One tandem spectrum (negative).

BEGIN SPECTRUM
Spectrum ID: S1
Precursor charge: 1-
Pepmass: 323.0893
114.0199/100 <C4H4NO3->, 142.9240/15, 170.1419/14, 174.0409/41 <C6H8NO5->, 323.0890/76 <precursor>
END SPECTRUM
Ion formula probably C14H15N2O7-. Estimated probability 0.54. Observed at 7.3 min. Energy setting: 40.

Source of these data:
Mass spectrometer: Thermo Q Exactive HF hybrid Orbitrap
Study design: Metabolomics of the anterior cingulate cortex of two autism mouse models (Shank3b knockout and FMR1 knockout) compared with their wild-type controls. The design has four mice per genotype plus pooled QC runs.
Run type: pooled QC
Run details: chromatography: Reversed phase; Thermo Hypersil GOLD aQ (100 x 2.1mm,1.9um); material: Brain cortex
Dataset: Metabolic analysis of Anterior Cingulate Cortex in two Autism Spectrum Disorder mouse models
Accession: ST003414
